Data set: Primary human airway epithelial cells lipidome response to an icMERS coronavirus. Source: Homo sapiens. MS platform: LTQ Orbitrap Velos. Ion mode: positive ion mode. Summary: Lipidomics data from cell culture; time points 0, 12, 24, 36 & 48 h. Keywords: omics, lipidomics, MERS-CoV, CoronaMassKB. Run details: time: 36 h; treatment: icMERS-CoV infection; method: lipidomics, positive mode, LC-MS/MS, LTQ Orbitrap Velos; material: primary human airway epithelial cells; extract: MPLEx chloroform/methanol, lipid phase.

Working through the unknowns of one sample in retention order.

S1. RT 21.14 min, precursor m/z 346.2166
207.1167  100 = C16H15+
117.0699  77 = C9H9+
91.0543  53 = C7H7+
208.1201  38
129.0700  32 = C10H9+
131.0856  7 = C10H11+
174.1487  7
188.1645  7
105.0700  6 = C8H9+
193.1016  6 = C15H13+
130.0732  5
181.1019  5 = C14H13+
216.1961  4
328.3212  4
233.1324  4
202.1799  4
167.0860  3
156.1758  3
Assignment: Best ion formula, uncertain: C24H28NO+.

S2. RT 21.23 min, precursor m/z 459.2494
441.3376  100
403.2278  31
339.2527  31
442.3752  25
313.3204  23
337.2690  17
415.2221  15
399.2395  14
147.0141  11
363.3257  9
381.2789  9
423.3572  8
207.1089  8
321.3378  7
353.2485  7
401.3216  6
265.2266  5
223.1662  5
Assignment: Best ion formula, uncertain: C21H41NaO7P+. A better scan would help confirm this.

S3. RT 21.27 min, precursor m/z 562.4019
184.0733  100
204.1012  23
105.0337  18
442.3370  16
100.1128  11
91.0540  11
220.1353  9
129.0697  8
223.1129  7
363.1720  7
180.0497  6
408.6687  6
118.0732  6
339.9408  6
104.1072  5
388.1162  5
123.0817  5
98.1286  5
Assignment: Fragments with one fitting formula: 129.0697 C10H9+, 104.1072 C5H14NO+, 100.1128 C6H14N+, 91.0540 C7H7+. No confident formula. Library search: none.

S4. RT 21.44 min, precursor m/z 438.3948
385.3465  100 = C27H45O+ loss of 2 H2O + NH3
367.3359  66 = C27H43+ loss of H9NO3
273.2220  17
203.1789  9 = C15H23+
257.2265  9
109.1014  9 = C8H13+
285.2577  9
179.1793  8 = C13H23+
135.1173  7 = C10H15+
205.1962  6 = C15H25+
123.1171  6 = C9H15+
111.1171  5 = C8H15+
311.2747  5
95.0859  5 = C7H11+
189.1644  5 = C14H21+
161.1334  5 = C12H17+
137.1320  4 = C10H17+
147.1166  4 = C11H15+
Assignment: C27H52NO3+; most likely C27H48O3 as [M+NH4]+. No structure assigned. Likely class: Steroids and steroid derivatives.
Candidates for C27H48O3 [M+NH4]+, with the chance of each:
  Cholestane-3,5,6-triol, CC(C)CCCC(C)C1CCC2C3CC(O)C4(O)CC(O)CCC4(C)C3CCC12C 0.07
  5beta-Cholestane-3beta,7alpha,25-triol, CC(CCCC(C)(C)O)C1CCC2C3C(O)CC4CC(O)CCC4(C)C3CCC12C 0.04
  5beta-cholestane-3alpha,7alpha,12alpha-triol, CC(C)CCCC(C)C1CCC2C3C(O)CC4CC(O)CCC4(C)C3CC(O)C12C 0.04
  something else 0.85

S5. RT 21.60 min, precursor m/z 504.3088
363.2917  100 = C23H39O3+
461.2673  14 = C23H42O7P+ loss of C2H5N
486.3459  12
460.3034  5
445.3310  2
163.9511  2
364.2000  2
458.2776  2
487.3695  1
Assignment: Best ion formula, uncertain: C25H47NO7P+. Likely class: Glycerophospholipids.

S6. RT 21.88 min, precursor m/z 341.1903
105.0337  100 = C7H5O+
105.0700  57 = C8H9+
341.1898  23 = C25H25O+ precursor
219.1171  17 = C17H15+
91.0544  17 = C7H7+
323.1797  14 = C25H23+ loss of H2O
245.1327  12 = C19H17+ loss of C6H8O
117.0700  10 = C9H9+
131.0856  8 = C10H11+
298.3109  8
167.0857  8 = C13H11+
181.1013  6 = C14H13+
263.1432  6 = C19H19O+ loss of C6H6
107.0493  5 = C7H7O+
143.0856  5 = C11H11+
205.1013  3
299.3138  2
145.0648  2
Assignment: Best ion formula, uncertain: C25H25O+.

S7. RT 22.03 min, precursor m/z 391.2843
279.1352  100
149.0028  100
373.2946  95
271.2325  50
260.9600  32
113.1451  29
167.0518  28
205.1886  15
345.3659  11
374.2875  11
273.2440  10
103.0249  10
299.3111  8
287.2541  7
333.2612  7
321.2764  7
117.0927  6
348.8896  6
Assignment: Best ion formula, uncertain: C24H39O4+. A better scan would help confirm this. Some main peaks are unassigned, so the spectrum may be mixed.

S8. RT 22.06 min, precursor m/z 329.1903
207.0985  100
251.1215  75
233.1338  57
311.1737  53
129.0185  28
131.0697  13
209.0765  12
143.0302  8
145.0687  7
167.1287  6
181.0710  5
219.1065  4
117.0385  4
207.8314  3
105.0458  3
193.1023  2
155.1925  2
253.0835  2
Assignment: The ion is C24H25O+. A better scan would help confirm this. Some main peaks are unassigned, so the spectrum may be mixed.

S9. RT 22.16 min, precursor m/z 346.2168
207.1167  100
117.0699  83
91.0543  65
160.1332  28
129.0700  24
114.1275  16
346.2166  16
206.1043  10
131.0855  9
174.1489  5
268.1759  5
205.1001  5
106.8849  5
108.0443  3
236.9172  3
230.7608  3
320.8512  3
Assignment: Candidate ion formulas, none certain: C24H28NO+ 0.89. If right, neutral C24H27NO, [M+H]+. If C24H28NO+: peaks explained: 207.1167 C16H15+, 205.1001 C16H13+, 131.0855 C10H11+, 129.0700 C10H9+, 117.0699 C9H9+, 114.1275 C7H16N+, 91.0543 C7H7+. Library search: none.

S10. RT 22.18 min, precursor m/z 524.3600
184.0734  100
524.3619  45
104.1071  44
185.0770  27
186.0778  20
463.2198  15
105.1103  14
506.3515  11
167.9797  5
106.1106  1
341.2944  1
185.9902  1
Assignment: Losses from the precursor: H2O to 506.3515. Fragments with one fitting formula: 104.1071 C5H14NO+. Often a marker: 104.1071 (choline); isomers are possible. No confident formula. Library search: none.

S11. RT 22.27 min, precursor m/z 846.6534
173.1535  100 = C10H21O2+
115.1117  54 = C7H15O+
117.0910  52 = C6H13O2+
115.0754  8 = C6H11O2+
184.0732  8
175.1328  4 = C9H19O3+
97.1014  4 = C7H13+
101.0963  4
282.2798  3
157.1226  3
99.0808  3
124.1119  3
233.1751  3
231.1942  2
661.6025  2
148.1477  2
806.2617  2
314.0559  2
Assignment: C43H92NO14+; most likely C43H88O14 as [M+NH4]+. No structure assigned. Likely class: Organooxygen compounds.
Candidates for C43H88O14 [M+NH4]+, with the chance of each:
  CCCCOCC(C)OCC(C)OCC(C)OCC(C)OCC(C)OCC(C)OCC(C)OCC(C)OCC(C)OCC(C)OCC(C)OCC(C)OCC(C)O (in silico) 0.17
  CCCCOC(C)COC(C)COC(C)COC(C)COC(C)COC(C)COC(C)COC(C)COC(C)COC(C)COC(C)COC(C)COC(C)CO 0.09
  something else 0.74

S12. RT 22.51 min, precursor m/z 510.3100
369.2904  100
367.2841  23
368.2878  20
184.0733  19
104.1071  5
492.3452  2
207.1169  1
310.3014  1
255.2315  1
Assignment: Losses from the precursor: C2H8NO4P to 369.2904. Fragments with one fitting formula: 104.1071 C5H14NO+. No confident formula. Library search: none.

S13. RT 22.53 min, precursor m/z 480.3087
340.2930  100
104.1071  47 = C5H14NO+
184.0733  16 = C5H15NO4P+
240.0997  15 = C8H19NO5P+
339.2894  14 = C21H39O3+
181.0259  12 = C5H10O5P+
309.2979  6
95.0855  6 = C7H11+
125.0002  5 = C2H6O4P+
109.1012  4
266.2552  3
155.0107  2
123.1166  2
105.1102  2
135.1168  2
121.1011  2
297.9926  2
308.2978  2
Assignment: The ion is C23H47NO7P+. Likely class: Glycerophospholipids.

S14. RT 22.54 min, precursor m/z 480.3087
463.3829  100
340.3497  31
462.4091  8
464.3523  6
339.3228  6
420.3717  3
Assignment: The ion is C23H47NO7P+. A better scan would help confirm this. Some main peaks are unassigned, so the spectrum may be mixed.

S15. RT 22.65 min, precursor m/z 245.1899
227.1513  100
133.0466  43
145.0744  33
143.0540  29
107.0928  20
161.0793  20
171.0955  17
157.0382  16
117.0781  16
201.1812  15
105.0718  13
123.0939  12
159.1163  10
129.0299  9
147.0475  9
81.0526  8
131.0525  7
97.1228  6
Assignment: The ion is C17H25O+. A better scan would help confirm this. Some main peaks are unassigned, so the spectrum may be mixed.
